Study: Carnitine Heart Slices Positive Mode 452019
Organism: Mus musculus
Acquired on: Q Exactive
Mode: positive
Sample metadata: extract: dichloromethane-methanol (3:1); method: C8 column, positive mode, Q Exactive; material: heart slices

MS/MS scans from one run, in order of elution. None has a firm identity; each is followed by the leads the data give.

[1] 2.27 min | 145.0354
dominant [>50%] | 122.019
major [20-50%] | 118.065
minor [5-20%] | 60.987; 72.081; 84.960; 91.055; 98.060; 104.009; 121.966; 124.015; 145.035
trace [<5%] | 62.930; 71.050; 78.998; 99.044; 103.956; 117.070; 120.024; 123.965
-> No confident match or formula.

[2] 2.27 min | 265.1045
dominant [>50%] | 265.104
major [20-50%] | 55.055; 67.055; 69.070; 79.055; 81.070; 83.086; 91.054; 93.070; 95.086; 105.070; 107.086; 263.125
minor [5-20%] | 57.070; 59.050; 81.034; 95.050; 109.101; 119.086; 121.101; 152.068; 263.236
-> Tentative composition C12H18NaO5+. A better scan would help confirm this. (p = 0.69)

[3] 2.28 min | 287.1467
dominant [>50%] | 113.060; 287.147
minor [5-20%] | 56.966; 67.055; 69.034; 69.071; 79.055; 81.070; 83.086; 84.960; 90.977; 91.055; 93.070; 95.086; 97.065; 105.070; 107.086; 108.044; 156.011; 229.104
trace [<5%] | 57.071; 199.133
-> By mass alone: 105.070 C8H9+, 95.086 C7H11+, 91.055 C7H7+, 81.070 C6H9+, 79.055 C6H7+, 69.071 C5H9+, 69.034 C4H5O+, 67.055 C5H7+.

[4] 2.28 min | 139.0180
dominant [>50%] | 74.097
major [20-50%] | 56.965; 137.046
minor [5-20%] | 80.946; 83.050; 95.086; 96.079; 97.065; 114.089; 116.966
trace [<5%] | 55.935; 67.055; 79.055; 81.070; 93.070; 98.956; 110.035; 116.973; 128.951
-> Likely inorganic or metal-containing ion. A better scan would help confirm this. (p = 0.78)

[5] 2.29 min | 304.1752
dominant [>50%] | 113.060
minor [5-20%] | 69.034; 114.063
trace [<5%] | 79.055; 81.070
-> Fragment formulas: 113.060 C6H9O2+, 69.034 C4H5O+. [M+NH4]+ of C14H22O6, probably C=C(C)C(=O)OCCOCCOCCOC(=O)C(=C)C. (p = 0.73).
Candidates for C14H22O6 [M+NH4]+, with the chance of each: C=C(C)C(=O)OCCOCCOCCOC(=O)C(=C)C (73%); something else (27%)

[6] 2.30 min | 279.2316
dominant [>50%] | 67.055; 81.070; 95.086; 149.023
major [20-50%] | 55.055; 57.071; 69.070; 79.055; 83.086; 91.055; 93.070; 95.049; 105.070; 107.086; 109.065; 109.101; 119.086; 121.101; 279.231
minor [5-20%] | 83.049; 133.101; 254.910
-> Assigned ions: 95.086 C7H11+, 81.070 C6H9+, 67.055 C5H7+. Composition C18H31O2+; not identified further. Likely class: Fatty Acyls. (p = 1.00)

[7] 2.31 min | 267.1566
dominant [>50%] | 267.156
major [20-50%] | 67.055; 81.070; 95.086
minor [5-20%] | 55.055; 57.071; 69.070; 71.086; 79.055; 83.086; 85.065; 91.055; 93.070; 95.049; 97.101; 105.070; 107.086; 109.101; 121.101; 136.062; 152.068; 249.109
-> Tentative composition C13H24NaO4+. A better scan would help confirm this. (p = 0.74)

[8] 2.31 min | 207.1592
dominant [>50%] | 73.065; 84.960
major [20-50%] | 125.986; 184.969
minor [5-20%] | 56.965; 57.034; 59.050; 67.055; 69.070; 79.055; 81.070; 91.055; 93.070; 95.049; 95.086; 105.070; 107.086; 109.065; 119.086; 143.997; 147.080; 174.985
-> Peaks explained: 73.065 C4H9O+, 59.050 C3H7O+. Likely formula C10H22O4 ([M+H]+, ion C10H23O4+). (p = 0.78)

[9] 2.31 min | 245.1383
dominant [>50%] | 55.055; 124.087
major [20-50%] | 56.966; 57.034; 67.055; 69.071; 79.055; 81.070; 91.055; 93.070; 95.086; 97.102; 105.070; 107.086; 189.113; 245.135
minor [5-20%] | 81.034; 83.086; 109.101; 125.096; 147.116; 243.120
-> Losses from the precursor: C6H10O5 to 83.086. Tentative composition C12H21O5+. A better scan would help confirm this. (p = 0.82)

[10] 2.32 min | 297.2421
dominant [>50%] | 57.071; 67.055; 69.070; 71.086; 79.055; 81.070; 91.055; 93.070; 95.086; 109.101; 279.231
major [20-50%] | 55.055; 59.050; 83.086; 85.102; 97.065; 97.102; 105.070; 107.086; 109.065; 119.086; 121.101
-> By mass alone: 95.086 C7H11+, 93.070 C7H9+, 81.070 C6H9+, 79.055 C6H7+, 71.086 C5H11+, 69.070 C5H9+, 67.055 C5H7+, 57.071 C4H9+.

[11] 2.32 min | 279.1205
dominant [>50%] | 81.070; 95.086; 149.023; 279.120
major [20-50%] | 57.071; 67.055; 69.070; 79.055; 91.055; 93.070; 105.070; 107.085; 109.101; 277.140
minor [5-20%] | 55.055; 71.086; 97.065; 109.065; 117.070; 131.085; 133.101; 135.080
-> Tentative composition C13H20NaO5+. Another ion of the same compound would help confirm this. (p = 0.88)

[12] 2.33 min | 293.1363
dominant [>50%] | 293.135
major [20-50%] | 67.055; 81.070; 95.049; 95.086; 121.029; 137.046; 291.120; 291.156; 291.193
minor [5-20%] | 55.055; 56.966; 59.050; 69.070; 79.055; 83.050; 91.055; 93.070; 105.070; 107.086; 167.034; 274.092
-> By mass alone: 105.070 C8H9+, 95.086 C7H11+, 95.049 C6H7O+, 93.070 C7H9+, 91.055 C7H7+, 81.070 C6H9+, 79.055 C6H7+, 67.055 C5H7+. Commonly read as 91.055 (benzyl or tropylium), though other structures fit.

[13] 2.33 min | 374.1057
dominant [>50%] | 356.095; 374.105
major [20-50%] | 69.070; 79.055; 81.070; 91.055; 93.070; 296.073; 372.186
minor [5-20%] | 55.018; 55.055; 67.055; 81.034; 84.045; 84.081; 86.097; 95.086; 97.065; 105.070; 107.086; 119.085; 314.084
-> Likely formula C13H21NO10 ([M+Na]+, ion C13H21NNaO10+). A better scan would help confirm this. (p = 0.86).
Candidates for C13H21NO10 [M+Na]+, with the chance of each: N-Acetyl-9-O-acetylneuraminic acid, CC(=O)NC1C(O)CC(O)(C(=O)O)OC1C(O)C(O)COC(C)=O (11%); CC(=O)NC1C(OC(C)=O)CC(O)(C(=O)O)OC1C(O)C(O)CO (5%); 7-O-Acetyl-N-acetylneuraminic acid, CC(=O)NC1C(O)CC(O)(C(=O)O)OC1C(OC(C)=O)C(O)CO (4%); something else (80%)

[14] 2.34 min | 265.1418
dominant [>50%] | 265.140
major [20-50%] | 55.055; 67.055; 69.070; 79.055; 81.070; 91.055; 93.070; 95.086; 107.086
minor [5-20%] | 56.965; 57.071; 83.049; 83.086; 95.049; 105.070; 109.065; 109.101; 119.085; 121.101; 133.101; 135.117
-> Losses from the precursor: C5H8O4 to 133.101, C6H10O4 to 119.085. By mass alone: 107.086 C8H11+, 95.086 C7H11+, 93.070 C7H9+, 81.070 C6H9+, 79.055 C6H7+, 69.070 C5H9+, 67.055 C5H7+, 55.055 C4H7+. Tentative formulas, best first: C15H21O4+ (score 0.40, explains 96%).

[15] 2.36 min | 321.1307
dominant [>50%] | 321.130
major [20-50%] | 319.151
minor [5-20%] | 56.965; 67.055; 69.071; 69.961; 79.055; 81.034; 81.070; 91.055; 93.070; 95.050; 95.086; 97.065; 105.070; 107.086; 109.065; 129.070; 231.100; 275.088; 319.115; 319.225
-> Assigned ions: 105.070 C8H9+, 93.070 C7H9+, 91.055 C7H7+, 81.070 C6H9+, 79.055 C6H7+, 69.071 C5H9+. Tentative composition C15H22NaO6+. (p = 0.80)

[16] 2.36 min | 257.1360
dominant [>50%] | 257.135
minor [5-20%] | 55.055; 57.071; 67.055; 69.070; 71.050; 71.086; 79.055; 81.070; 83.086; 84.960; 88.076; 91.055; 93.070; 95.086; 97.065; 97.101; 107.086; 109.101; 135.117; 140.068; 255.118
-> By mass alone: 95.086 C7H11+, 93.070 C7H9+, 81.070 C6H9+, 79.055 C6H7+, 69.070 C5H9+, 67.055 C5H7+, 57.071 C4H9+, 55.055 C4H7+.

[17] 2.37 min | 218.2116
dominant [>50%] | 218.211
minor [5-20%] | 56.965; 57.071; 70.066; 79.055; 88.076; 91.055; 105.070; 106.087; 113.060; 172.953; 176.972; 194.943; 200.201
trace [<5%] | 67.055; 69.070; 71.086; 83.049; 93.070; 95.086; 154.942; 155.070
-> Losses from the precursor: H2O to 200.201. Peaks explained: 200.201 C12H26NO+, 93.070 C7H9+, 79.055 C6H7+, 57.071 C4H9+. Composition C12H28NO2+; not identified further.

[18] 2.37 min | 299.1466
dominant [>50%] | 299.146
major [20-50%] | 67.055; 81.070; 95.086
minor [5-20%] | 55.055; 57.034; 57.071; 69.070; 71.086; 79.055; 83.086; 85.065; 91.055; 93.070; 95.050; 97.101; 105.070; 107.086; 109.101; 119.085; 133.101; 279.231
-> By mass alone: 95.086 C7H11+, 93.070 C7H9+, 81.070 C6H9+, 79.055 C6H7+, 69.070 C5H9+, 67.055 C5H7+, 57.071 C4H9+, 55.055 C4H7+. Tentative formulas, best first: C19H23OS+ (score 0.09, explains 95%).

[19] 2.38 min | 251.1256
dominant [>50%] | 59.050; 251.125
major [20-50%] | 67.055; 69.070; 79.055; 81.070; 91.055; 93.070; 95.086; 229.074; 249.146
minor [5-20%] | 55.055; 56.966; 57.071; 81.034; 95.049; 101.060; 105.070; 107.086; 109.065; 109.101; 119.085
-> By mass alone: 107.086 C8H11+, 95.086 C7H11+, 93.070 C7H9+, 81.070 C6H9+, 79.055 C6H7+, 69.070 C5H9+, 67.055 C5H7+, 59.050 C3H7O+.

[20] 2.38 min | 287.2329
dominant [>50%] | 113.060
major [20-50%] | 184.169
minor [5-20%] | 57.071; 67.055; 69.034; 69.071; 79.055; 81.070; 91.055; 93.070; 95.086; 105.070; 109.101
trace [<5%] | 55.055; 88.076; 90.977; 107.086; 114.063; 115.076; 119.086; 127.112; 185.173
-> Tentative composition C15H31N2O3+. (p = 0.54)

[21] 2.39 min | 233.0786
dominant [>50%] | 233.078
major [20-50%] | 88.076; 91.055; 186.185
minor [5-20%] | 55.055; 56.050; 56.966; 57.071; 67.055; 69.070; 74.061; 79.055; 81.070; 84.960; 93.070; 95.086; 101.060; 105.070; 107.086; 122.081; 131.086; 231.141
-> Tentative composition C11H14NaO4+. A better scan would help confirm this. (p = 0.82).
Candidates for C11H14O4 [M+Na]+, with the chance of each: Dimethyl carbate, COC(=O)C1C2C=CC(C2)C1C(=O)OC (18%); something else (82%)

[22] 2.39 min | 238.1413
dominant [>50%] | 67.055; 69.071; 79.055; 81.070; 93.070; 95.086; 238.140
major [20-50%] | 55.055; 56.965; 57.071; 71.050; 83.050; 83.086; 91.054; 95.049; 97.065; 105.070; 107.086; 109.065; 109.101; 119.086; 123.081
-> By mass alone: 109.101 C8H13+, 97.065 C6H9O+, 95.086 C7H11+, 81.070 C6H9+, 69.071 C5H9+, 67.055 C5H7+, 57.071 C4H9+, 55.055 C4H7+. Tentative formulas, best first: C11H21NNaO3+ (score 0.08, explains 96%).
